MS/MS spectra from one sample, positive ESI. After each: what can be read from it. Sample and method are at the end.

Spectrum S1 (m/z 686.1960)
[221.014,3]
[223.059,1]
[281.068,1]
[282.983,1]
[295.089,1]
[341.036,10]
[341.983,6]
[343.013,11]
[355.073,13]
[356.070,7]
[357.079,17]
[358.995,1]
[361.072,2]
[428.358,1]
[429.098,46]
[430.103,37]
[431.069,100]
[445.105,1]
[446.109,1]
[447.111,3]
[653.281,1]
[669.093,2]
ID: Likely siloxane background ion. A better scan would help confirm this. Confidence 0.93. RT 61.4 min.

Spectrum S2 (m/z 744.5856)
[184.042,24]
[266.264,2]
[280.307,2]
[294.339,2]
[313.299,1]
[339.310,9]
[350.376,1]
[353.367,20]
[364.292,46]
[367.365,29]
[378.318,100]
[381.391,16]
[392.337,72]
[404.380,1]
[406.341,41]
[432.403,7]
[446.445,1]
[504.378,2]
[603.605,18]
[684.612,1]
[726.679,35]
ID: Tentative composition C42H83NO7P+. A better scan would help confirm this. RT 61.8 min.

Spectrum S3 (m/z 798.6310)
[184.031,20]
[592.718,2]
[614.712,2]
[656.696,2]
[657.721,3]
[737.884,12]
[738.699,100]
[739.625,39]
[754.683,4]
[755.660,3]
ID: Tentative composition C46H89NO7P+. A better scan would help confirm this. Some main peaks are unassigned, so the spectrum may be mixed. RT 61.5 min.

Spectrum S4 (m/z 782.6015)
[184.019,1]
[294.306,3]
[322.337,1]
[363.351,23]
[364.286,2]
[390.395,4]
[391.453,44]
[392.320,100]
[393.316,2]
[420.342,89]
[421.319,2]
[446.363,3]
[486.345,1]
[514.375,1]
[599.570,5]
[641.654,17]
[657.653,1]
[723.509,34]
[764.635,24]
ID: Tentative composition C45H85NO7P+. A better scan would help confirm this. RT 62.2 min.

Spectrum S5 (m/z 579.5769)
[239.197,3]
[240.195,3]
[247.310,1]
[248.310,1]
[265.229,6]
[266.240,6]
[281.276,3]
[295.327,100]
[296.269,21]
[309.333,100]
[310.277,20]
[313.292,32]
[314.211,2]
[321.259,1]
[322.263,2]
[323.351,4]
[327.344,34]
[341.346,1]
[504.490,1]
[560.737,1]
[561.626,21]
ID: Ion formula C37H75N2O2+; adduct and structure open. A better scan would help confirm this. Some main peaks are unassigned, so the spectrum may be mixed. RT 61.3 min.

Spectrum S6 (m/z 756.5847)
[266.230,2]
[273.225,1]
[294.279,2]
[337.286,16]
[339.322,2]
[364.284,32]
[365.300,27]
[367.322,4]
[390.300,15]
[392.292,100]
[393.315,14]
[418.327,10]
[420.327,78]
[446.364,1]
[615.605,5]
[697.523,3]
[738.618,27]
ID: Tentative composition C43H83NO7P+. Likely class: Glycerophospholipids. A better scan would help confirm this. Confidence 0.73. RT 61.6 min.

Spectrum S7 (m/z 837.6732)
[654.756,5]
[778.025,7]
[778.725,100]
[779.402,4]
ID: Ion formula C47H95N2NaO6P+; adduct and structure open. A better scan would help confirm this. Some main peaks are unassigned, so the spectrum may be mixed. RT 61.9 min.

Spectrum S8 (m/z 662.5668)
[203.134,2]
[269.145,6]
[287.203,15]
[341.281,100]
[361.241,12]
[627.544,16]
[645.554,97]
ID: Tentative composition C41H76NO5+. A better scan would help confirm this. RT 61.8 min.

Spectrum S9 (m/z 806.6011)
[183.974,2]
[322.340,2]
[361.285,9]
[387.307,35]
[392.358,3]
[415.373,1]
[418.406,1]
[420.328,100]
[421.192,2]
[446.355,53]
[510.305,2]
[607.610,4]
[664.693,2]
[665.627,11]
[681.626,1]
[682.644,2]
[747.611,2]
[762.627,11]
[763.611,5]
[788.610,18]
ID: Ion formula C47H85NO7P+; adduct and structure open. A better scan would help confirm this. RT 61.8 min.

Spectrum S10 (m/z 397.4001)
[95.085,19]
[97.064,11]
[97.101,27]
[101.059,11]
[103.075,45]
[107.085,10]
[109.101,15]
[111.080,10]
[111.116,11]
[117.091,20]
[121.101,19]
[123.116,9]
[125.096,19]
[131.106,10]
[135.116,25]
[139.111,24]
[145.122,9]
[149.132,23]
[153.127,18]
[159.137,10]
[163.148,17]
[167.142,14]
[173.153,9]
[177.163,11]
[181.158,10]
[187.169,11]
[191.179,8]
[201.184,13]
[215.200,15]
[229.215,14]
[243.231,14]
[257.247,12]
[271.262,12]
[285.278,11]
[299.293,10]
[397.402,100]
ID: Assigned ions: 135.116 C10H15+, 103.075 C5H11O2+, 97.101 C7H13+. Ion C26H53O2+, likely [M+H]+ of C26H52O2; structure open. Confidence 0.85. RT 61.4 min.
Possible structures for C26H52O2 [M+H]+ (probability): Methyl pentacosanoate, CCCCCCCCCCCCCCCCCCCCCCCCC(=O)OC 11% | Ethyl tetracosanoate, CCCCCCCCCCCCCCCCCCCCCCCC(=O)OCC 4% | octyl octadecanoate, CCCCCCCCCCCCCCCCCC(=O)OCCCCCCCC 3% | something else 82%

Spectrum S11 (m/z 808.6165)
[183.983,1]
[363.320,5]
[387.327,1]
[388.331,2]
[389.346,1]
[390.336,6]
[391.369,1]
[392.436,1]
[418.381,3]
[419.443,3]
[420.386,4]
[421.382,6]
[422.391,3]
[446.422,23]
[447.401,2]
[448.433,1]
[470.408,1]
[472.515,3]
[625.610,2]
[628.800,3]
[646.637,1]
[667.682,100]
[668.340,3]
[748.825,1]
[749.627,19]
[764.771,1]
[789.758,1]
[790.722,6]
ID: Tentative composition C47H87NO7P+. A better scan would help confirm this. Some main peaks are unassigned, so the spectrum may be mixed. RT 62.0 min.

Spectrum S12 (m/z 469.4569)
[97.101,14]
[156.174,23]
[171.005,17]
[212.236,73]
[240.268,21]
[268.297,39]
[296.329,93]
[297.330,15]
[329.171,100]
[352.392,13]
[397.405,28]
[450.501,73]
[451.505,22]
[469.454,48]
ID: Tentative composition C30H61O3+. A better scan would help confirm this. RT 61.3 min.

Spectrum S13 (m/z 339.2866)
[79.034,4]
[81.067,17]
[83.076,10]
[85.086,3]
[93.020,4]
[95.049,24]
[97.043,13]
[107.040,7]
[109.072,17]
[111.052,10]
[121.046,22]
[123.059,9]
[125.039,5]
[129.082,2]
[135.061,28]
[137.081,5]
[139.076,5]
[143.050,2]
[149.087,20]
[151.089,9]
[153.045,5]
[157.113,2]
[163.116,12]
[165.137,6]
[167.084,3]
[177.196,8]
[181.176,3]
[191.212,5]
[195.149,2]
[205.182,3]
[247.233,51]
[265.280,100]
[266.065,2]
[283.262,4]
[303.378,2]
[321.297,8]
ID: Ion formula C21H39O3+; adduct and structure open. A better scan would help confirm this. Some main peaks are unassigned, so the spectrum may be mixed. RT 61.5 min.

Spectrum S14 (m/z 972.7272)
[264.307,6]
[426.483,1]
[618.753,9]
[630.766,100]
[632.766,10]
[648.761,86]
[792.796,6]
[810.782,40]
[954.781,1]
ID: Ion formula C54H102NO13+; adduct and structure open. A better scan would help confirm this. RT 61.7 min.

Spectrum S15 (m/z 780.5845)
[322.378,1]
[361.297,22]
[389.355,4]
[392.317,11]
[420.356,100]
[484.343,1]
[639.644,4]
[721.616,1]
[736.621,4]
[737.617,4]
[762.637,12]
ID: Ion formula C45H83NO7P+; adduct and structure open. A better scan would help confirm this. RT 61.5 min.

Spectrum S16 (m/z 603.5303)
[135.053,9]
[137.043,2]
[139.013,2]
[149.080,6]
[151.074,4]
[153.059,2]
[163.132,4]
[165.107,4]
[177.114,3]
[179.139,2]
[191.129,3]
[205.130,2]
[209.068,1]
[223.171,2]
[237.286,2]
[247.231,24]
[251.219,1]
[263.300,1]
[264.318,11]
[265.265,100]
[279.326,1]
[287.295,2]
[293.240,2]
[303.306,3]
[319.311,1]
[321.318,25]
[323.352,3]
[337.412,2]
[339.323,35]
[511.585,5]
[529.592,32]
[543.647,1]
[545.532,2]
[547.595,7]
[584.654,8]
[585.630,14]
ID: Main product ions: 339.323 C22H43O2+, 149.080 C6H13O4+. Tentative composition C39H71O4+. RT 61.7 min.

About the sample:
Sample origin: Homo sapiens
MS platform: LTQ Orbitrap Velos
Study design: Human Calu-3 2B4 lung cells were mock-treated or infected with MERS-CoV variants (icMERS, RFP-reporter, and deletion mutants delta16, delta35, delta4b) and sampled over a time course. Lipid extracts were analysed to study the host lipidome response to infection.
Treatment: icMERS-CoV infection
Time: 3 hours
Method: lipidomics, positive mode
Material: Calu-3 2B4 cells
Project: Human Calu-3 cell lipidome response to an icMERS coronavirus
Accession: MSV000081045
